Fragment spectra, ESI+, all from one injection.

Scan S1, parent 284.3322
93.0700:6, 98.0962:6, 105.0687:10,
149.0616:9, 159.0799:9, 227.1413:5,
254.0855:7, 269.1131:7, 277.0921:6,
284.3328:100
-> Tentative composition C19H42N+. A better scan would help confirm this. Observed at 6.1 min.

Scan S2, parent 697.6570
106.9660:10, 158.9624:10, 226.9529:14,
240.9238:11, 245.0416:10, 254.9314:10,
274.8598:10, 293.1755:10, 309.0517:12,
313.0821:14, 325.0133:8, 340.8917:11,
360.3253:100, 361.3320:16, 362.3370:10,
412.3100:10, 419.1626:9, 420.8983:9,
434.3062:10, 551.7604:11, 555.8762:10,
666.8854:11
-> Composition C44H86N2NaO2+; not identified further. A better scan would help confirm this. Much of the strong signal is not assigned to this ion. Observed at 6.2 min.

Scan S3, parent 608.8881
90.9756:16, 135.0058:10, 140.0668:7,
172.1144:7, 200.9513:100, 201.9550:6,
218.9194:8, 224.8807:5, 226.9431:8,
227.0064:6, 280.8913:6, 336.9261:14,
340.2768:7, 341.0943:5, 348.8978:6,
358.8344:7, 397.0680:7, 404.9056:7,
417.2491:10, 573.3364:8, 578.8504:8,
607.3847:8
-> Reads as inorganic or metal-containing ion. Observed at 6.4 min.

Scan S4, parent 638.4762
121.0148:5, 128.9566:6, 158.9642:14,
174.9563:3, 177.0905:4 (C11H13O2+), 184.8845:3,
200.9533:9, 216.9228:3, 226.9514:9,
295.8647:4, 301.1416:100, 302.1464:17,
322.8823:3, 328.2157:4, 360.3271:6,
373.8377:3, 451.1379:3, 454.8248:3,
509.2780:4, 528.8962:3, 635.4214:6,
636.4326:10
-> Tentative composition C33H69NO8P+. A better scan would help confirm this. Observed at 6.5 min.

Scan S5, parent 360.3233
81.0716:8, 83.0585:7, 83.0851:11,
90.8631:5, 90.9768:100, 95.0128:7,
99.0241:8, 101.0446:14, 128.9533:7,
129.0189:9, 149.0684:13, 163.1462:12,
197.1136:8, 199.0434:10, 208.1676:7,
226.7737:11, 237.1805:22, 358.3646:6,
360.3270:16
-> By mass alone: 129.0189 C5H5O4+, 95.0128 C5H3O2+, 83.0851 C6H11+. Observed at 6.5 min.

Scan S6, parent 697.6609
134.8459:7, 158.9623:7, 172.9814:6,
200.9551:5, 222.9310:5, 226.9510:18,
280.9348:5, 284.9111:6, 357.2330:5,
358.3076:9 (C22H41NNaO+), 360.2241:5, 360.3227:100 (C22H43NNaO+),
361.2061:6, 361.3314:38, 365.1693:5,
399.8611:5, 421.2344:5, 437.2206:5,
458.8862:5, 516.8718:6, 641.2354:5,
694.4617:8
-> Composition C44H86N2NaO2+; not identified further. A better scan would help confirm this. Observed at 6.5 min.

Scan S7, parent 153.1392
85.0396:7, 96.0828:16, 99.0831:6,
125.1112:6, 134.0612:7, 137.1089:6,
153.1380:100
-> Composition C9H17N2+; not identified further. A better scan would help confirm this. Observed at 6.5 min.

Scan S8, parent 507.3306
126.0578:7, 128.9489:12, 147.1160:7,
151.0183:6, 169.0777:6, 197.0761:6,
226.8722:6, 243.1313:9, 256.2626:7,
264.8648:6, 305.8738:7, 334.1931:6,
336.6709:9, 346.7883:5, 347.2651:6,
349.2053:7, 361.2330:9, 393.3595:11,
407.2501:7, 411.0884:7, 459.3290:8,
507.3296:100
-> Tentative composition C29H47O7+. A better scan would help confirm this. Observed at 6.6 min.

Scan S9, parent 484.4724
81.0718:8, 88.0758:32 (C4H10NO+), 102.0905:20 (C5H12NO+),
116.0792:7, 123.1129:6, 133.1025:9,
147.0007:7, 193.1184:7, 202.2195:7,
214.0065:7, 228.2304:79, 229.2353:23,
240.2367:7, 255.2348:44, 256.2647:44 (C16H34NO+),
257.2598:7, 283.2619:100 (C18H35O2+), 284.2658:23,
300.1930:7, 340.8907:12, 420.2798:8,
484.4725:79 (C30H62NO3+ (precursor))
-> Tentative composition C30H62NO3+. A better scan would help confirm this. Observed at 6.6 min.

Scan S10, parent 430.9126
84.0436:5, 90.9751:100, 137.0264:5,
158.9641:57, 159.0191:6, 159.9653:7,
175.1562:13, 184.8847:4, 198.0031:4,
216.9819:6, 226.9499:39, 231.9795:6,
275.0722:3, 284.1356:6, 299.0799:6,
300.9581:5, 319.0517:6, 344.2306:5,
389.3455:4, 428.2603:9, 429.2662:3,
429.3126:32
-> Reads as inorganic or metal-containing ion. Observed at 6.7 min.

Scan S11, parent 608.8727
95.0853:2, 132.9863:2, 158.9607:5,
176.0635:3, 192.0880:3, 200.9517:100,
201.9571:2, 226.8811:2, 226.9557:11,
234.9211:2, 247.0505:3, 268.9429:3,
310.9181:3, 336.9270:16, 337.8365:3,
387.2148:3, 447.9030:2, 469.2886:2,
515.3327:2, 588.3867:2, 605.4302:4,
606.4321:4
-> Reads as inorganic or metal-containing ion. Observed at 6.8 min.

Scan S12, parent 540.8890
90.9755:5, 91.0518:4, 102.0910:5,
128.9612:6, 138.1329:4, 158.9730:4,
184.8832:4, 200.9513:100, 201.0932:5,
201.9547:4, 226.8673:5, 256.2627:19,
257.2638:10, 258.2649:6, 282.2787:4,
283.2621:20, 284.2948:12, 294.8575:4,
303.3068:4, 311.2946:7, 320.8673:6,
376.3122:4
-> Reads as inorganic or metal-containing ion. A better scan would help confirm this. Observed at 6.8 min.

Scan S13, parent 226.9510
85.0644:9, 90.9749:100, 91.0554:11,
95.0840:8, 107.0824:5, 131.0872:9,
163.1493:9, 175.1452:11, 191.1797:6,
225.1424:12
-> Probably not a sample metabolite as such: salt cluster ion, C3H3O6Na4+. A better scan would help confirm this. Observed at 6.8 min.

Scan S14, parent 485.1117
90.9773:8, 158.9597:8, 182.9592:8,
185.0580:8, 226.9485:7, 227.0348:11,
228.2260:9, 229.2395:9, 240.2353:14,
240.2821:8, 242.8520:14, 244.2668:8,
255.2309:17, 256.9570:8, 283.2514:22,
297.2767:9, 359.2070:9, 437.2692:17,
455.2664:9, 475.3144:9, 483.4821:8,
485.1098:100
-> Composition C23H21F3N2NaO3S+; not identified further. This ion alone may not settle the call. Observed at 6.8 min.

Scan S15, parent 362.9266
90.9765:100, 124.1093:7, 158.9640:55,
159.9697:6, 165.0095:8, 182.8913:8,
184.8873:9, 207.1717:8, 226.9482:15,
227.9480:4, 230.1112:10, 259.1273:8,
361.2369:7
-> Reads as inorganic or metal-containing ion. Observed at 6.8 min.

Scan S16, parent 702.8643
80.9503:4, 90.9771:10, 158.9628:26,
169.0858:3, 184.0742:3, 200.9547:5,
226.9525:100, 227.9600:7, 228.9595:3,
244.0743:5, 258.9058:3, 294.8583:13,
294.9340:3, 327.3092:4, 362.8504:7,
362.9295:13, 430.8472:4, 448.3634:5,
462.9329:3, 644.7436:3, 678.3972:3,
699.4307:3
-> Probably not a sample metabolite as such: salt cluster ion, C10O10F15Na6+. Observed at 6.8 min.

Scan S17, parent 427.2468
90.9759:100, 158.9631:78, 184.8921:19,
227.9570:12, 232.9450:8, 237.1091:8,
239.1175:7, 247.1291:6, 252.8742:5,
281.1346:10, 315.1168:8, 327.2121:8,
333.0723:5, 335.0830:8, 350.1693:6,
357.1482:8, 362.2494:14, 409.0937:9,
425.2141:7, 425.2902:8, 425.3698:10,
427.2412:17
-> Tentative composition C24H36NaO5+. A better scan would help confirm this. Much of the strong signal is not assigned to this ion. Observed at 6.9 min.

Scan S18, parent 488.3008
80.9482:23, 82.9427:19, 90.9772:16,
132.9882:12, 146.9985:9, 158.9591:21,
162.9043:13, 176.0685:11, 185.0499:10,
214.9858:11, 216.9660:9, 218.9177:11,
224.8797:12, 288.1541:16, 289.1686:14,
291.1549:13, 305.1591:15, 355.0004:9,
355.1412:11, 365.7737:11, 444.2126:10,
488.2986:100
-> Tentative composition C26H43NNaO6+. A better scan would help confirm this. Observed at 6.9 min.

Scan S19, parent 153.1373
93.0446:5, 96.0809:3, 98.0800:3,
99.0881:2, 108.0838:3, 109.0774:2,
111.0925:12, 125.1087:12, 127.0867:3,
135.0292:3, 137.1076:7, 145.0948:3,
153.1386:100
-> By mass alone: 137.1076 C8H13N2+, 96.0809 C6H10N+. Observed at 6.9 min.

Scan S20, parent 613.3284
83.0599:100 (C4H7N2+), 84.0641:11, 90.9749:5,
119.0834:6, 160.1156:5, 174.9469:5,
195.0964:5, 200.9512:14, 201.9555:10,
206.1116:4, 216.9400:5, 219.1340:4,
226.9519:7, 238.9313:4, 278.0095:4,
343.2274:4, 346.7961:4, 360.0533:4,
364.8570:5, 462.8704:5, 482.3240:4,
514.8987:4
-> Tentative composition C34H37N12+. A better scan would help confirm this. Observed at 6.9 min.

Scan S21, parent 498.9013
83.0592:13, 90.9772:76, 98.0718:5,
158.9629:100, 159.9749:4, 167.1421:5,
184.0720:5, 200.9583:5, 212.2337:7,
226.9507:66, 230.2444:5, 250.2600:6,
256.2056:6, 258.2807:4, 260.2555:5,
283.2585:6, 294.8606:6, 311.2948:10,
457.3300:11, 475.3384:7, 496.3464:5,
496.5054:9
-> Reads as inorganic or metal-containing ion. Observed at 6.9 min.

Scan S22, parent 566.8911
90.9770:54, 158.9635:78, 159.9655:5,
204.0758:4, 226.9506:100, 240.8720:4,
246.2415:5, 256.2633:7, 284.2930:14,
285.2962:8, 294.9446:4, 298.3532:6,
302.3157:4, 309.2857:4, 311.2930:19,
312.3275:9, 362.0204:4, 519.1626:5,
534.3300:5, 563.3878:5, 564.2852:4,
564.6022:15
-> Reads as inorganic or metal-containing ion. Observed at 7.0 min.

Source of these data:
MS platform: maXis
Preparation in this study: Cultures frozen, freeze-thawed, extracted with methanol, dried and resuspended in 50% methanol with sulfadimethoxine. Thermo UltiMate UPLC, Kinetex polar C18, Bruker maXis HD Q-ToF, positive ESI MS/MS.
This injection: time: 72 h anaerobic incubation; method: polar C18 reverse phase, positive ESI, maXis Q-ToF; medium: reinforced clostridial medium with bile salts; extract: methanol; run type: medium control; strain: Bifidobacterium longum subsp. longum 2_2B
Dataset: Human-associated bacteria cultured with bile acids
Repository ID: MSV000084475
